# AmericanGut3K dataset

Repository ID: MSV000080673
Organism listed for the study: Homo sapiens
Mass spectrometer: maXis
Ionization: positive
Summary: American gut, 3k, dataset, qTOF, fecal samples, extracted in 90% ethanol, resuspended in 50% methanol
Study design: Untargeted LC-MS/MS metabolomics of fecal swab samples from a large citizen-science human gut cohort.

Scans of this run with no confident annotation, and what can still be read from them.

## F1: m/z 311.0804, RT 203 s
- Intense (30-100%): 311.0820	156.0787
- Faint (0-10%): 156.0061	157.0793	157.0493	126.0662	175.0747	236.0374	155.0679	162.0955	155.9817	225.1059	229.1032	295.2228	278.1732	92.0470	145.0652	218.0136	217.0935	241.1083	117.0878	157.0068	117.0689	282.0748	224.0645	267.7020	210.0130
[M+H]+ of C12H14N4O4S; best candidate, uncertain: Sulfadimethoxine, COc1cc(NS(=O)(=O)c2ccc(N)cc2)nc(OC)n1. Class: Benzene and substituted derivatives.
Chance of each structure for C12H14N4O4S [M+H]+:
0.56 Sulfadimethoxine, COc1cc(NS(=O)(=O)c2ccc(N)cc2)nc(OC)n1
0.20 Sulfadoxine, COc1ncnc(NS(=O)(=O)c2ccc(N)cc2)c1OC
0.05 sulphamoprine, COc1cc(OC)nc(NS(=O)(=O)c2ccc(N)cc2)n1
0.19 not listed
Fragment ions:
117.0689 = C9H9+ loss of C3H6N4O4S
126.0662 = C5H8N3O+ loss of C7H7NO3S
145.0652 = C10H9O+ loss of C2H6N4O3S
155.0679 = C6H9N3O2+•
157.0493 = C7H9O4+ loss of C5H6N4S
236.0374 = C11H10NO3S+ loss of CH5N3O
311.0820 = C12H15N4O4S+ (precursor)

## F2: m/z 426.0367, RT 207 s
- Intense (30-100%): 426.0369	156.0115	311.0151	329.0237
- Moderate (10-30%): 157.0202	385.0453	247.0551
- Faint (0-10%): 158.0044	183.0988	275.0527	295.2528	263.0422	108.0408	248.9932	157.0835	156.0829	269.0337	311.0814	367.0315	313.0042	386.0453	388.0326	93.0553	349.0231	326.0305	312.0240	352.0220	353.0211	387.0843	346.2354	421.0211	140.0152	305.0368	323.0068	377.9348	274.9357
Ion C15H16N5O4S3+, likely [M+H]+ of C15H15N5O4S3; structure open. A better scan would help confirm this.
Chance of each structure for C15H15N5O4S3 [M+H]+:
0.14 Cc1nnc(NS(=O)(=O)c2ccc(NS(=O)(=O)c3ccc(N)cc3)cc2)s1 (in silico)
0.86 not listed
Fragment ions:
93.0553 = C3H9O3+
156.0115 = C6H6NO2S+
248.9932 = C6H9N4OS3+ loss of C9H7NO3
263.0422 = C11H11N4S2+ loss of C4H5NO4S
269.0337 = C9H9N4O4S+ loss of C6H7NS2
311.0151 = C12H11N2O4S2+ loss of C3H5N3S
313.0042 = C10H9N4O4S2+ loss of C5H7NS
329.0237 = C10H11N5O4S2+•
349.0231 = C14H13N4OS3+ loss of CH3NO3
352.0220 = C14H14N3O2S3+ loss of CH2N2O2
426.0369 = C15H16N5O4S3+ (precursor)

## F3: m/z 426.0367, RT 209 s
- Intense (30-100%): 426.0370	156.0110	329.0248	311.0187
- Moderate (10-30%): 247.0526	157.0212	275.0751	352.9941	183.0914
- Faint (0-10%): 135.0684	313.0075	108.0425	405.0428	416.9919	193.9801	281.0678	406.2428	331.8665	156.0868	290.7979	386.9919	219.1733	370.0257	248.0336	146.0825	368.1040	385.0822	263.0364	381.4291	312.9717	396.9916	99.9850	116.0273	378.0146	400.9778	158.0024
Ion C15H16N5O4S3+, likely [M+H]+ of C15H15N5O4S3; structure open. A better scan would help confirm this.
Chance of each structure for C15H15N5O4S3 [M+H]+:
0.16 Cc1nnc(NS(=O)(=O)c2ccc(NS(=O)(=O)c3ccc(N)cc3)cc2)s1 (in silico)
0.84 not listed
Fragment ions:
99.9850 = C3H2NOS+
116.0273 = C3H6N3S+
135.0684 = C8H9NO+•
156.0110 = C6H6NO2S+
156.0868 = C5H10N5O+
158.0024 = C4H4N3O2S+
247.0526 = C12H11N2O2S+ loss of C3H5N3O2S2
329.0248 = C10H11N5O4S2+•
378.0146 = C14H12N5O2S3+ loss of CH4O2
426.0370 = C15H16N5O4S3+ (precursor)

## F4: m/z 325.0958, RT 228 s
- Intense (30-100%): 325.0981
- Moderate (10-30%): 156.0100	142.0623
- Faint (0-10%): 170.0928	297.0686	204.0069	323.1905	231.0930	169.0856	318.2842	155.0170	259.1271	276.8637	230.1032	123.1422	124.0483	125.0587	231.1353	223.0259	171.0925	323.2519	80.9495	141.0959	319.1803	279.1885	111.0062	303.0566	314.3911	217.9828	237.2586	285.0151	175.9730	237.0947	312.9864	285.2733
Ion C13H17N4O4S+, likely [M+H]+ of C13H16N4O4S; structure open.

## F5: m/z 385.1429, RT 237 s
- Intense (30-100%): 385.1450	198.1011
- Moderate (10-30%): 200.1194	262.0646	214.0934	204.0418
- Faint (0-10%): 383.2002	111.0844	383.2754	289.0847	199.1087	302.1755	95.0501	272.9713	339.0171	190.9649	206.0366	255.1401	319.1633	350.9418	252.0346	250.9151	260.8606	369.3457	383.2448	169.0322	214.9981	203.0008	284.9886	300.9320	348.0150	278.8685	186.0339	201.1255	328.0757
Tentative composition C18H21N6O2S+. A better scan would help confirm this.

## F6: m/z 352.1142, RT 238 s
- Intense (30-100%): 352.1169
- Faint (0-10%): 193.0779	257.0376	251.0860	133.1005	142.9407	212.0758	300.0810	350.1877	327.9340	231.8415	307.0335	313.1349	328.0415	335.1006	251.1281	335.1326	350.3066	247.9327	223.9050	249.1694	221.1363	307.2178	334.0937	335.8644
Tentative composition C18H19NNaO5+. This ion alone may not settle the call.

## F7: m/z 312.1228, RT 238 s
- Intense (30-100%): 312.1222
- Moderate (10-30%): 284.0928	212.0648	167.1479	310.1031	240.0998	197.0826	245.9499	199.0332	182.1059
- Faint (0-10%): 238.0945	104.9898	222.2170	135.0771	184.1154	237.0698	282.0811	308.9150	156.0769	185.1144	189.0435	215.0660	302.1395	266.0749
Tentative composition C18H18NO4+.

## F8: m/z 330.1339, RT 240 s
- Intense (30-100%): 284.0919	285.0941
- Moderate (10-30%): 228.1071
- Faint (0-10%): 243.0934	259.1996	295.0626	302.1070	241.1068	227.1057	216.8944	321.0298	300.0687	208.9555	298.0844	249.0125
Ion C18H20NO5+, likely [M+H]+ of C18H19NO5; structure open. A better scan would help confirm this.
Fragment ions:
227.1057 = C15H15O2+ loss of C3H5NO3
241.1068 = C12H17O5+ loss of C6H3N
284.0919 = C16H14NO4+ loss of C2H6O

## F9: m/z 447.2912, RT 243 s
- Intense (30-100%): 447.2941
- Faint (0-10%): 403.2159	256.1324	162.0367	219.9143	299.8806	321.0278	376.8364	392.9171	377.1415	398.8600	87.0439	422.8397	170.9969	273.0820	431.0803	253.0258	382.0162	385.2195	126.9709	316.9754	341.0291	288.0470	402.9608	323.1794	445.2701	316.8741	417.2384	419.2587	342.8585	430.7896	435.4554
Tentative composition C21H44NaO8+. This ion alone may not settle the call.

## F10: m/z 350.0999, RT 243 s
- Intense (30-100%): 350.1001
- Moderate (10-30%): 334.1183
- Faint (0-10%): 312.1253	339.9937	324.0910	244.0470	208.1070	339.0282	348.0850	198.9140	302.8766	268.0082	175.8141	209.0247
Tentative composition C18H17NNaO5+. A better scan would help confirm this.

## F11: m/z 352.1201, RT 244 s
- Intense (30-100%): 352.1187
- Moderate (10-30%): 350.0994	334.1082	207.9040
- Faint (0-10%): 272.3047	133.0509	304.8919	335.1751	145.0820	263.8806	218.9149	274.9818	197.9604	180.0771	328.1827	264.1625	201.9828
Tentative composition C20H18NO5+. A better scan would help confirm this.

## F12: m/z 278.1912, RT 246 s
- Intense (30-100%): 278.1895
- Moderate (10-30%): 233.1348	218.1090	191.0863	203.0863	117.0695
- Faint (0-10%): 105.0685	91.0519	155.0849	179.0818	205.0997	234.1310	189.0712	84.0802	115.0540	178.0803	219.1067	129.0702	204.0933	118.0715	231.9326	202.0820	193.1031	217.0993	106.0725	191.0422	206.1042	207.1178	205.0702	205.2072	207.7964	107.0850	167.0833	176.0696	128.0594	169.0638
The ion is C20H24N+. A better scan would help confirm this.

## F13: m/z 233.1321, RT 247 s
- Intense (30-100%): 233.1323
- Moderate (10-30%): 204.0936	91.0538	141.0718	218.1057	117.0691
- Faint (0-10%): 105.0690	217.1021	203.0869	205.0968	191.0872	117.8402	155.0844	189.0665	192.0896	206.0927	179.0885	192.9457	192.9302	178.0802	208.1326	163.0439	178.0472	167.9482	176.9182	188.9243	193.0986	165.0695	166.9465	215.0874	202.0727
Tentative composition C18H17+.

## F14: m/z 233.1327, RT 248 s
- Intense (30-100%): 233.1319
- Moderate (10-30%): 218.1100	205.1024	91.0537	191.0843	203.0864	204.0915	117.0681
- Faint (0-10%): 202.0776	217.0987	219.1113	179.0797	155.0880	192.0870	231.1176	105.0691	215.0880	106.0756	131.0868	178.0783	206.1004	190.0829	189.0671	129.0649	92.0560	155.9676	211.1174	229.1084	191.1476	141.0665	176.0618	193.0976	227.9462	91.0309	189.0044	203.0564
The ion is C18H17+. A better scan would help confirm this.

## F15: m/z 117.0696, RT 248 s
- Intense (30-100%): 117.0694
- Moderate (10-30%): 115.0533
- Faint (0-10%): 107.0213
The ion is C9H9+. A better scan would help confirm this.

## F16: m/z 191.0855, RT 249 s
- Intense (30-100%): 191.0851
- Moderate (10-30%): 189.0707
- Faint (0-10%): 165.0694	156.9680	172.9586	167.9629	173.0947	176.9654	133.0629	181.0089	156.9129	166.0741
Tentative composition C15H11+.
